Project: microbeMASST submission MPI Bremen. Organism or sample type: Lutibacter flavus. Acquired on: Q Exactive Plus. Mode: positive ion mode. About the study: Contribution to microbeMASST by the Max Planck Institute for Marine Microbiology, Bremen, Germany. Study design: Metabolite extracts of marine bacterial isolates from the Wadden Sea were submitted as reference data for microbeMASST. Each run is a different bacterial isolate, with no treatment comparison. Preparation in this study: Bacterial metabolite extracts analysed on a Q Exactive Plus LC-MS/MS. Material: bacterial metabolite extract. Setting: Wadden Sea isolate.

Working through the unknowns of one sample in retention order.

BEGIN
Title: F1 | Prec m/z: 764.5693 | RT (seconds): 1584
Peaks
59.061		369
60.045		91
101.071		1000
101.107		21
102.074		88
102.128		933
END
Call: Low-mass fragments fit 102.128 C6H16N+, 101.071 C4H9N2O+, 60.045 C2H6NO+, 59.061 C2H7N2+.

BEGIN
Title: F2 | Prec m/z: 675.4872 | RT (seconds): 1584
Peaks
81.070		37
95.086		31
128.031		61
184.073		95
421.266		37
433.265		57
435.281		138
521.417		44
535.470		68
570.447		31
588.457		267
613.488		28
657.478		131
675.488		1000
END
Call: Candidate ion formulas, none certain: C37H68N2NaO7+, score 0.38. Losses from the precursor: H2O to 657.478. Low-mass fragments fit 95.086 C7H11+, 81.070 C6H9+.

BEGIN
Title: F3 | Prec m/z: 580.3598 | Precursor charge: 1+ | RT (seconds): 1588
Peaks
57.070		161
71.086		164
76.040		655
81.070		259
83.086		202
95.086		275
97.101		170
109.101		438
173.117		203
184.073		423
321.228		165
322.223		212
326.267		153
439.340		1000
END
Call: Best ion formula, uncertain: C28H55NO9P+. Likely class: Glycerophospholipids. Estimated probability 0.81.
Annotated peaks: m/z 57.070 C4H9+; m/z 71.086 C5H11+; m/z 76.040 C2H6NO2+; m/z 81.070 C6H9+; m/z 83.086 C6H11+; m/z 95.086 C7H11+; m/z 97.101 C7H13+; m/z 109.101 C8H13+; m/z 173.117 C9H17O3+; m/z 184.073 C5H15NO4P+; m/z 321.228 C19H31NO3+•; m/z 322.223 C15H32NO6+; m/z 326.267 C19H36NO3+; m/z 439.340 C26H47O5+

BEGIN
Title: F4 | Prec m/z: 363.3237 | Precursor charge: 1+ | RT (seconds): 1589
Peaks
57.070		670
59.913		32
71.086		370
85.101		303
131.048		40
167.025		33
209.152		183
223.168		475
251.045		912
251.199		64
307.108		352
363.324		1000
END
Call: Low-mass fragments fit 85.101 C6H13+, 71.086 C5H11+, 57.070 C4H9+.

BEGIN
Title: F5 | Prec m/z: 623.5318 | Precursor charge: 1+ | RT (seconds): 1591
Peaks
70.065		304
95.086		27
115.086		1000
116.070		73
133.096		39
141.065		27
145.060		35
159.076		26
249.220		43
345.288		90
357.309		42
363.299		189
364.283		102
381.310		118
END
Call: Ion C37H71N2O5+, likely [M+H]+ of C37H70N2O5; structure open. Likely class: Carboxylic acids and derivatives. Estimated probability 0.98.
Annotated peaks: m/z 70.065 C4H8N+; m/z 115.086 C5H11N2O+; m/z 116.070 C5H10NO2+; m/z 249.220 C17H29O+; m/z 357.309 C20H41N2O3+; m/z 363.299 C22H39N2O2+; m/z 364.283 C22H38NO3+; m/z 381.310 C22H41N2O3+
Candidates for C37H70N2O5 [M+H]+, with the chance of each: CCCCCCCC=CC(CCCCCCC(=O)NC(CCCN)C(=O)O)OC(=O)CCCCCCCCCCCCCC, p=16%; CCCCCCC=CCCCCCCCC(=O)OC(CCCCCCCC)CCCCCCC(=O)NC(CCCN)C(=O)O, p=6%; CCCCCCCCC=CCCCC(CCCCCCCC(=O)NC(CCCN)C(=O)O)OC(=O)CCCCCCCCC, p=5%; something else, p=73%

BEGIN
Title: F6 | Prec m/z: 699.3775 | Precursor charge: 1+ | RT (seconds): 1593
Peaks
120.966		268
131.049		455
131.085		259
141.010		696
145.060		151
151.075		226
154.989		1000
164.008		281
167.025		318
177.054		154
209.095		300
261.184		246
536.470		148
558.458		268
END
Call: Low-mass fragments fit 145.060 C5H9N2O3+, 131.085 C10H11+.

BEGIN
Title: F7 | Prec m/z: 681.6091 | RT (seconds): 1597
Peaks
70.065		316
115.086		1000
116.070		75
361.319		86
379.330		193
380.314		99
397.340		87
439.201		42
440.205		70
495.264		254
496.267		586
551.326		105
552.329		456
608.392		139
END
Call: Ion C41H81N2O5+, likely [M+H]+ of C41H80N2O5; structure open. Some main peaks are unassigned, so the spectrum may be mixed.

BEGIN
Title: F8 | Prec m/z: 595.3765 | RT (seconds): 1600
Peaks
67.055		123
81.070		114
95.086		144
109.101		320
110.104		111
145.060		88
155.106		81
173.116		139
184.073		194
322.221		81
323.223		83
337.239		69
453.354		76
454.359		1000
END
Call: Composition C29H57NO9P+; not identified further. The selected precursor is its M+1 isotope peak.

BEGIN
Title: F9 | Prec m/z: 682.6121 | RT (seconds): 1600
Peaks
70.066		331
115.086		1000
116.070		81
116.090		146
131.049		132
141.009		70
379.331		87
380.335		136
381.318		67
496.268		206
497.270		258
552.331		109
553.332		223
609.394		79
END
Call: Ion C41H81N2O5+, likely [M+H]+ of C41H80N2O5; structure open. The selected precursor is its M+1 isotope peak. Estimated probability 0.80.

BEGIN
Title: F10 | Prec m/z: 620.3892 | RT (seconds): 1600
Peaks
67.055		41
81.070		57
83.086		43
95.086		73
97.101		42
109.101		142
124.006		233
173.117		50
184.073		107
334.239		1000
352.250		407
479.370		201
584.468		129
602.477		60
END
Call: Composition C31H59NO9P+; not identified further. This scan alone may not settle the call.

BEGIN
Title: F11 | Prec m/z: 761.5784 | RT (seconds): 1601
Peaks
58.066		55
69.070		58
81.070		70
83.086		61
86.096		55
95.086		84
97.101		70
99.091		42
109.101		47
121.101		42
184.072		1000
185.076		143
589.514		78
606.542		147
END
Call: Best ion formula, uncertain: C41H82N2O8P+.
Annotated peaks: m/z 58.066 C3H8N+; m/z 69.070 C5H9+; m/z 81.070 C6H9+; m/z 83.086 C6H11+; m/z 86.096 C5H12N+; m/z 95.086 C7H11+; m/z 97.101 C7H13+; m/z 99.091 C5H11N2+; m/z 109.101 C8H13+; m/z 121.101 C9H13+; m/z 184.072 C5H15NO4P+; m/z 606.542 C38H72NO4+

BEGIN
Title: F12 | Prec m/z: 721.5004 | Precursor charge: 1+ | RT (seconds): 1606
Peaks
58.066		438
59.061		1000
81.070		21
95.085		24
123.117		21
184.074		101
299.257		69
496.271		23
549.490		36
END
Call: Best ion formula, uncertain: C38H74O10P+. This scan alone may not settle the call. Some main peaks are unassigned, so the spectrum may be mixed.

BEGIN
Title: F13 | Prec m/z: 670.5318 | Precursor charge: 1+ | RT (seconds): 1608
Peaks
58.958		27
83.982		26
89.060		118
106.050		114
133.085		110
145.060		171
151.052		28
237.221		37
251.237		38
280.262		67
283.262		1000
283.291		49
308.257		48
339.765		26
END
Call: Ion C37H72N3O7+, likely [M+NH4]+ of C37H68N2O7; structure open. Likely class: Carboxylic acids and derivatives. This scan alone may not settle the call. Estimated probability 0.76.
Annotated peaks: m/z 106.050 C3H8NO3+; m/z 145.060 C5H9N2O3+; m/z 280.262 C18H34NO+; m/z 283.262 C18H35O2+
Candidates for C37H68N2O7 [M+NH4]+, with the chance of each: CC(C)CCCCCCCC=CCCC(=O)OC(CCCCCCCCCCCC(C)C)CC(=O)NCC(=O)NC(CO)C(=O)O, p=18%; CCCCCC=CCCCCCCCC(=O)OC(CCCCCCCC)CCCCCCCC(=O)NCC(=O)NC(CO)C(=O)O, p=12%; something else, p=70%

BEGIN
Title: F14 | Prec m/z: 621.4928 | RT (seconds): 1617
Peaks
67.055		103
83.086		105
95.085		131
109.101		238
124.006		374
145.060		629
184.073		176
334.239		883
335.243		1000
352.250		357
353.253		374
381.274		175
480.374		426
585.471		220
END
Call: Best ion formula, uncertain: C34H70NO6S+. The selected precursor is its M+1 isotope peak. Estimated probability 0.59.

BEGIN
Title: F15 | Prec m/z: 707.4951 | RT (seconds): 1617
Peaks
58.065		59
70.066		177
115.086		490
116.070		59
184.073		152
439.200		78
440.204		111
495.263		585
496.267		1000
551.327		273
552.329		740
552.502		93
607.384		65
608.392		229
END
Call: Low-mass fragments fit 116.070 C5H10NO2+, 115.086 C5H11N2O+, 70.066 C4H8N+, 58.065 C3H8N+.

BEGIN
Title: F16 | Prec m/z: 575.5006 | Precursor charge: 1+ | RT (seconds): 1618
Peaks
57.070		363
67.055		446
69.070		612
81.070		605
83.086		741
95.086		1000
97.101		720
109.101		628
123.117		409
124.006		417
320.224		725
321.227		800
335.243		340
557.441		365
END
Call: Best ion formula, uncertain: C37H67O4+. Estimated probability 0.83.
Annotated peaks: m/z 57.070 C4H9+; m/z 67.055 C5H7+; m/z 69.070 C5H9+; m/z 81.070 C6H9+; m/z 83.086 C6H11+; m/z 95.086 C7H11+; m/z 97.101 C7H13+; m/z 109.101 C8H13+; m/z 123.117 C9H15+

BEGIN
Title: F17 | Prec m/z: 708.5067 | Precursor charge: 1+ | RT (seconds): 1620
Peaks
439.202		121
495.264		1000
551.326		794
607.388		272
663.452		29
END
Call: Candidate ion formulas, none certain: C46H66N3O3+, score 0.28.
